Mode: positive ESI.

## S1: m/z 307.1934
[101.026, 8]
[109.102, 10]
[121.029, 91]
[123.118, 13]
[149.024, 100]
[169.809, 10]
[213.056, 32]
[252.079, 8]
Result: Low-mass fragments fit 123.118 C9H15+, 109.102 C8H13+. RT = 80.4 min

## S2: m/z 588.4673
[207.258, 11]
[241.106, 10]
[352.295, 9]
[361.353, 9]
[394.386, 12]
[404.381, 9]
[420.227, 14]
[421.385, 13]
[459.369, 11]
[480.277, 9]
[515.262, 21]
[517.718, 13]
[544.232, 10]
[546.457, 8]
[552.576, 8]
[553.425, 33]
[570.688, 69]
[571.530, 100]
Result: Best ion formula, uncertain: C36H62NO5+. RT = 80.8 min

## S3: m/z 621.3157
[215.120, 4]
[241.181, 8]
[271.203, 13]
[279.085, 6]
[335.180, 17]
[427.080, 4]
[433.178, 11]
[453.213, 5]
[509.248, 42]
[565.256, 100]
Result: Ion formula C33H51O7P2+; adduct and structure open. A better scan would help confirm this. RT = 81.0 min

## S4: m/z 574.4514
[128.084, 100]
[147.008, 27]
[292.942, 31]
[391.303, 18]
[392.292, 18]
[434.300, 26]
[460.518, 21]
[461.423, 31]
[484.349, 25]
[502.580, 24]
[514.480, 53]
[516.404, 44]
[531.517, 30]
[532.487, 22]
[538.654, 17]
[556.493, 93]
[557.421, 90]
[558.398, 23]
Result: Best ion formula, uncertain: C35H60NO5+. RT = 81.2 min

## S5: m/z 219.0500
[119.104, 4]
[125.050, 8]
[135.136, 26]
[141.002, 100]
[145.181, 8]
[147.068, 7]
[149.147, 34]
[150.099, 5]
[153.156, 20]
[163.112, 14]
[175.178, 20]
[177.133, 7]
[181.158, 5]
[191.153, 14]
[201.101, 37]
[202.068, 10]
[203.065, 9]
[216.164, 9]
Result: Best ion formula, uncertain: C12H11O2S+. A better scan would help confirm this. Much of the strong signal is not assigned to this ion. RT = 81.3 min

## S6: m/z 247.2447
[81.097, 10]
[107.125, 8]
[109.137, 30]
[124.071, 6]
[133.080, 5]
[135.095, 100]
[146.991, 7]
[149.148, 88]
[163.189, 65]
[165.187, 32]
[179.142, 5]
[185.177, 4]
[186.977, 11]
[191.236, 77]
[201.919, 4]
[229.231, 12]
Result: Ion formula C18H31+; adduct and structure open. A better scan would help confirm this. Much of the strong signal is not assigned to this ion. RT = 81.5 min

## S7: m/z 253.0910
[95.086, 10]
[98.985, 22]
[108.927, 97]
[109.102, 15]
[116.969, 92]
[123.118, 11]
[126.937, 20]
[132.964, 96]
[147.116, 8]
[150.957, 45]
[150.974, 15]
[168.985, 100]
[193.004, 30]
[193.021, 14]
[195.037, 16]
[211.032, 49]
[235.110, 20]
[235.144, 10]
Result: Low-mass fragments fit 123.118 C9H15+, 109.102 C8H13+, 95.086 C7H11+. RT = 81.6 min

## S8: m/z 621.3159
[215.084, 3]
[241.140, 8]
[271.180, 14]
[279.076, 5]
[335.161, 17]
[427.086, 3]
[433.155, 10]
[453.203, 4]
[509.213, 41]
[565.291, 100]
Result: Ion C33H51O7P2+, likely [M+H]+ of C33H50O7P2; structure open. Class: Benzene and substituted derivatives. A better scan would help confirm this. RT = 82.2 min.
Assigned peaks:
- m/z 565.291 C30H47O6P2+ (C3H4O lost)
Candidates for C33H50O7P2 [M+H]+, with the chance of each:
- CC(C)(C)c1ccc(OP2OCC3(CO2)COP(=O)(Oc2ccc(C(C)(C)C)cc2C(C)(C)C)OC3)c(C(C)(C)C)c1: 29%
- CC(C)(C)c1ccc(OP2(=O)OCC3(CO2)COP(=O)(c2ccc(C(C)(C)C)cc2C(C)(C)C)OC3)c(C(C)(C)C)c1 (in silico): 3%
- not listed: 68%

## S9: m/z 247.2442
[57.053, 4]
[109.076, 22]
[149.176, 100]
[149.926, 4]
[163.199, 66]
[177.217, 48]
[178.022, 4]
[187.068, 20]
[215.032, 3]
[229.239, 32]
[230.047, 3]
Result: Ion formula C18H31+; adduct and structure open. A better scan would help confirm this. Much of the strong signal is not assigned to this ion. RT = 82.6 min

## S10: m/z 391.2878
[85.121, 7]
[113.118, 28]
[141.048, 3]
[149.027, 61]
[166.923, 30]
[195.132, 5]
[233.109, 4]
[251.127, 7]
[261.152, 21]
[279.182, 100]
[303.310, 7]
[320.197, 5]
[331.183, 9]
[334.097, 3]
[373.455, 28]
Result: Ion C24H39O4+, likely [M+H]+ of C24H38O4; structure open. Much of the strong signal is not assigned to this ion. RT = 82.7 min

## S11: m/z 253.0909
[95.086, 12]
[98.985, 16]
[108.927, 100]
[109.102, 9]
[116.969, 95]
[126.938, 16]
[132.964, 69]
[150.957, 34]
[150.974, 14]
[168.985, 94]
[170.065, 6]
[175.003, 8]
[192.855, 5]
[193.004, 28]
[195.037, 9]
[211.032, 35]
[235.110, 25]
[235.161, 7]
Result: Low-mass fragments fit 109.102 C8H13+, 95.086 C7H11+. RT = 82.8 min

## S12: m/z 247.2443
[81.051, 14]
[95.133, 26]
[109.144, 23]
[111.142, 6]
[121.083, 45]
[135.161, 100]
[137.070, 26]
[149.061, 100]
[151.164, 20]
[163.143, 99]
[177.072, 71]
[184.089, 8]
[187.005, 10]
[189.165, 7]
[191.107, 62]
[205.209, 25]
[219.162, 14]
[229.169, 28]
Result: Ion formula C18H31+; adduct and structure open. A better scan would help confirm this. Much of the strong signal is not assigned to this ion. RT = 83.8 min

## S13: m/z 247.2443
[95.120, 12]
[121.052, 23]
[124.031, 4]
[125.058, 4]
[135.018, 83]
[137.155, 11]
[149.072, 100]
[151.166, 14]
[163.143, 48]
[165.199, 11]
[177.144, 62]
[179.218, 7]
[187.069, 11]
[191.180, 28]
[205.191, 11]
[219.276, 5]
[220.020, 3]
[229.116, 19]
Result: Ion formula C18H31+; adduct and structure open. A better scan would help confirm this. Much of the strong signal is not assigned to this ion. RT = 83.8 min

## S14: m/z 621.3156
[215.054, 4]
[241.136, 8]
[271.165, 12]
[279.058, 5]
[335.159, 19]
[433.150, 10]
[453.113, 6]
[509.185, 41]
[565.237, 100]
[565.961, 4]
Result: Ion formula C33H51O7P2+; adduct and structure open. A better scan would help confirm this. Much of the strong signal is not assigned to this ion. RT = 84.4 min

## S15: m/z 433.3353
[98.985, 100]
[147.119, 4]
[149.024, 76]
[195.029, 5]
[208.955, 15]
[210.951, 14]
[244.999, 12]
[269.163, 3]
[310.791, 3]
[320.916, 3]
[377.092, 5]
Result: Best ion formula, uncertain: C27H45O4+. RT = 84.8 min

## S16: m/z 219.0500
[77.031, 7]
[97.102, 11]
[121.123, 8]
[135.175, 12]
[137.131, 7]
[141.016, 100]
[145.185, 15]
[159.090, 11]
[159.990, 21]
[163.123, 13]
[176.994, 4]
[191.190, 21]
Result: Best ion formula, uncertain: C12H11O2S+. A better scan would help confirm this. Much of the strong signal is not assigned to this ion. RT = 85.0 min

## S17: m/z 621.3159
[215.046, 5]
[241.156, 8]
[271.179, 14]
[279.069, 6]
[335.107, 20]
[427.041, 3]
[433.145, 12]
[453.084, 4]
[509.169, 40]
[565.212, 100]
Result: Ion formula C33H51O7P2+; adduct and structure open. A better scan would help confirm this. Much of the strong signal is not assigned to this ion. RT = 85.6 min

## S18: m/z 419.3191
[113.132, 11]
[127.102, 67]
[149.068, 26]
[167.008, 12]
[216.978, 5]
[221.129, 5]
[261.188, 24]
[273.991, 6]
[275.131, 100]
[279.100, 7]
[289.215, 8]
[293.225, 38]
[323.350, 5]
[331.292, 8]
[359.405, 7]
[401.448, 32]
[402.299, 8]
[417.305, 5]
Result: Best ion formula, uncertain: C26H43O4+. A better scan would help confirm this. Much of the strong signal is not assigned to this ion. RT = 86.1 min

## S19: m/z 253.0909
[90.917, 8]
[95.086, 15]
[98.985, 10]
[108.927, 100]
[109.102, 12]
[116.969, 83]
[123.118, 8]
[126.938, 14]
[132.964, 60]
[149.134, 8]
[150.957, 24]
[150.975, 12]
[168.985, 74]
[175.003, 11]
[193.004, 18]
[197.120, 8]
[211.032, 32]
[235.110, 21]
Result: Low-mass fragments fit 149.134 C11H17+, 123.118 C9H15+, 109.102 C8H13+, 95.086 C7H11+. RT = 86.2 min

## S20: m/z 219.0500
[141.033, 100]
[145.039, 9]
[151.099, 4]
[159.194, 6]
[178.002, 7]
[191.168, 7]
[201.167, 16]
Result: Best ion formula, uncertain: C12H11O2S+. A better scan would help confirm this. RT = 86.3 min

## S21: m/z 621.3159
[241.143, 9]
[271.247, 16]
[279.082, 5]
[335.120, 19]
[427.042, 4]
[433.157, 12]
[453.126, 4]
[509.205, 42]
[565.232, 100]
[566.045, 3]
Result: Ion formula C33H51O7P2+; adduct and structure open. A better scan would help confirm this. Much of the strong signal is not assigned to this ion. RT = 86.7 min

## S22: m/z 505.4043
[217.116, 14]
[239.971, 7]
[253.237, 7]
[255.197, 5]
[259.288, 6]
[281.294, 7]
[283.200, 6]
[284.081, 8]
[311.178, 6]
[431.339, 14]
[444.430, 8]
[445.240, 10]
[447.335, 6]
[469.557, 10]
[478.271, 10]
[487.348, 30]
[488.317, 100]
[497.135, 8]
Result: Best ion formula, uncertain: C30H53N2O4+. A better scan would help confirm this. Much of the strong signal is not assigned to this ion. RT = 86.8 min

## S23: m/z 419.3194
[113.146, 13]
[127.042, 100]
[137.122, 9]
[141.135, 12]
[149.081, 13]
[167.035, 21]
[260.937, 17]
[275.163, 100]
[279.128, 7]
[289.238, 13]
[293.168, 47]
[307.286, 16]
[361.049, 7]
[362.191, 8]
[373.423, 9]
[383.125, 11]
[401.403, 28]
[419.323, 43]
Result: Ion C26H43O4+, likely [M+H]+ of C26H42O4; structure open. Much of the strong signal is not assigned to this ion. RT = 87.2 min

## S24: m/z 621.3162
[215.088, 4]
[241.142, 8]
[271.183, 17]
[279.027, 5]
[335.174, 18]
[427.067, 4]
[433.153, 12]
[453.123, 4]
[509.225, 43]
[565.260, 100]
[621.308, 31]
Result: Ion formula C33H51O7P2+; adduct and structure open. A better scan would help confirm this. RT = 87.9 min

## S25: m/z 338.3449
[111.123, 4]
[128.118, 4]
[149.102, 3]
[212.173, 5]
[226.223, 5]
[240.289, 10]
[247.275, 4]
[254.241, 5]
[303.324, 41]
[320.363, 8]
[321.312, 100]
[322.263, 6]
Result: Ion formula C22H44NO+; adduct and structure open. A better scan would help confirm this. Much of the strong signal is not assigned to this ion. RT = 88.0 min

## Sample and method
Organism or sample type: Mus musculus
Mass spectrometer: LTQ Orbitrap Velos
Preparation in this study: Lipid extraction from about 2x10^5 dendritic cells; LC-MS in positive ion mode on an LTQ Orbitrap Velos.
Sample: material: dendritic cells; time: 4 h; treatment: mock inoculum; method: lipidomics, positive mode, LTQ Orbitrap Velos
Dataset: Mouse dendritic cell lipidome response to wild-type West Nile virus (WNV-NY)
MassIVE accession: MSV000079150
